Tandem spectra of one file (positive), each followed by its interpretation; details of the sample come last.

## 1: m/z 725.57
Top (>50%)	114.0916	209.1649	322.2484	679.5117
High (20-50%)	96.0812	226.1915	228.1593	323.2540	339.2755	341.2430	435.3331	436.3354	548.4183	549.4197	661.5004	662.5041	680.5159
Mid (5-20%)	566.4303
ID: Fragments with one fitting formula: 114.0916 C6H12NO+, 96.0812 C6H10N+. RT 137 s.

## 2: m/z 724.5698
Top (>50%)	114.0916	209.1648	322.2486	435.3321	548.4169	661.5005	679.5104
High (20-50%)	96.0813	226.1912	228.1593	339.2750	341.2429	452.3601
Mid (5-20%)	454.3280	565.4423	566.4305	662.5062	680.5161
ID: Fragments with one fitting formula: 114.0916 C6H12NO+, 96.0813 C6H10N+. RT 136 s.

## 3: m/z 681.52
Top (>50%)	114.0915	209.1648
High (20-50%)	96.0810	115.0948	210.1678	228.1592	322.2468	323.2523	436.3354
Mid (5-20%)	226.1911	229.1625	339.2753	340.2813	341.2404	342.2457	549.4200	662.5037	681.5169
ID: Fragments with one fitting formula: 114.0915 C6H12NO+, 96.0810 C6H10N+. RT 138 s.

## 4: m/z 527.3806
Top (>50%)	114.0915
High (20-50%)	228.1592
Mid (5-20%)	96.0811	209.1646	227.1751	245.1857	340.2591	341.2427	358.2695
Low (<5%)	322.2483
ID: Fragments with one fitting formula: 114.0915 C6H12NO+, 96.0811 C6H10N+. RT 137 s.

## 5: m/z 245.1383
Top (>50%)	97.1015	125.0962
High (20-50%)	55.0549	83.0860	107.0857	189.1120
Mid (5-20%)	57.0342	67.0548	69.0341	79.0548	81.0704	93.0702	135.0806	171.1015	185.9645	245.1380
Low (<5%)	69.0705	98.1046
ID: Fragments with one fitting formula: 171.1015 C9H15O3+, 125.0962 C8H13O+, 107.0857 C8H11+, 97.1015 C7H13+, 93.0702 C7H9+, 83.0860 C6H11+, 81.0704 C6H9+, 79.0548 C6H7+, 69.0341 C4H5O+, 67.0548 C5H7+. RT 134 s.

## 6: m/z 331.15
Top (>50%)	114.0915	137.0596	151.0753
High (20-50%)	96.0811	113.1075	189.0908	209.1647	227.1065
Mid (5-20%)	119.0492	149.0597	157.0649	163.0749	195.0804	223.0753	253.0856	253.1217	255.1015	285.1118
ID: Fragments with one fitting formula: 114.0915 C6H12NO+, 113.1075 C6H13N2+, 96.0811 C6H10N+. RT 137 s.

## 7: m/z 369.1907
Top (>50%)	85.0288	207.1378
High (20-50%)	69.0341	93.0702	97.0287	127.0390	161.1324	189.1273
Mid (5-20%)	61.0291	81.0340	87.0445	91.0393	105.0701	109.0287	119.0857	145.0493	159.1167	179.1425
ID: Fragments with one fitting formula: 161.1324 C12H17+, 159.1167 C12H15+, 127.0390 C6H7O3+, 119.0857 C9H11+, 109.0287 C6H5O2+, 105.0701 C8H9+, 97.0287 C5H5O2+, 93.0702 C7H9+, 91.0393 C3H7O3+, 87.0445 C4H7O2+, 85.0288 C4H5O2+, 81.0340 C5H5O+, 69.0341 C4H5O+. RT 133 s.

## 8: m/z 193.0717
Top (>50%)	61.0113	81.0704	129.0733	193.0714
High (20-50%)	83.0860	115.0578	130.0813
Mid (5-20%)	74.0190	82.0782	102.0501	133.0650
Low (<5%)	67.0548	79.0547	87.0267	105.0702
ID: No annotation. RT 140 s.

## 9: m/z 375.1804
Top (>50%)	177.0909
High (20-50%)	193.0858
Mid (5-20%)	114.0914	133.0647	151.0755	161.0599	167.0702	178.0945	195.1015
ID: Fragments with one fitting formula: 133.0647 C9H9O+, 114.0914 C6H12NO+. RT 136 s.

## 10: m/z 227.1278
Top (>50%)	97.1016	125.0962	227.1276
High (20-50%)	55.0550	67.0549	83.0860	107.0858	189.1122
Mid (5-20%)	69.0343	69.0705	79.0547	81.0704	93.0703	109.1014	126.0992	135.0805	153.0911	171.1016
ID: Fragments with one fitting formula: 171.1016 C9H15O3+, 135.0805 C9H11O+, 125.0962 C8H13O+, 109.1014 C8H13+, 107.0858 C8H11+, 97.1016 C7H13+, 93.0703 C7H9+, 83.0860 C6H11+, 81.0704 C6H9+, 79.0547 C6H7+, 69.0705 C5H9+, 67.0549 C5H7+. RT 134 s.

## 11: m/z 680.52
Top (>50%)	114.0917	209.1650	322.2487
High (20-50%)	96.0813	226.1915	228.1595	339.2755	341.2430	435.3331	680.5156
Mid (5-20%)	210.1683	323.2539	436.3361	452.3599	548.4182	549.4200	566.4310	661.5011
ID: Fragments with one fitting formula: 114.0917 C6H12NO+, 96.0813 C6H10N+. RT 136 s.

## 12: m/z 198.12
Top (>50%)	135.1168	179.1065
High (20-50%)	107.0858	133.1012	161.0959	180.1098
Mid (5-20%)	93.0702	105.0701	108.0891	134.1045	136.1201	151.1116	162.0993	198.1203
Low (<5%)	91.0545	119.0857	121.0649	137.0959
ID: Likely Loliolide, CC1(C)CC(O)CC2(C)OC(=O)C=C12 (C11H16O3, [M+H]+). The selected precursor is its M+1 isotope peak. (p = 0.79). RT 135 s.

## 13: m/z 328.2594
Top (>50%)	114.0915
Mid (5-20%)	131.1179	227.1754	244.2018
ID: Fragments with one fitting formula: 131.1179 C6H15N2O+, 114.0915 C6H12NO+. RT 133 s.

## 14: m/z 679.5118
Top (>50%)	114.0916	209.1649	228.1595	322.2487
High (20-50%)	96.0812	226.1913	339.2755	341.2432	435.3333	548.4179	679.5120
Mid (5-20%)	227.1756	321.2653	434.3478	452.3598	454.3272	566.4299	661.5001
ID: Fragments with one fitting formula: 114.0916 C6H12NO+, 96.0812 C6H10N+. RT 136 s.

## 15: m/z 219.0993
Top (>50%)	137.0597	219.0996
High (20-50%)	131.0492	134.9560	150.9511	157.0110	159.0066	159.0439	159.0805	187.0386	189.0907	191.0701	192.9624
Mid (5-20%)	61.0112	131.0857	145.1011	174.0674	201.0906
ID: Unassigned. RT 135 s.

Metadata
Species: Euphorbiaceae
Mass spectrometer: Q-Exactive Plus
Preparation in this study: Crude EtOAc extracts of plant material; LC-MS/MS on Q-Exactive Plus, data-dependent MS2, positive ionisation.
Material: plant crude extract
Setting: New Caledonia
Extract: ethyl acetate
Method: Q-Exactive Plus, ddMS2, positive mode
Study: New Caledonian Euphorbiaceae part2
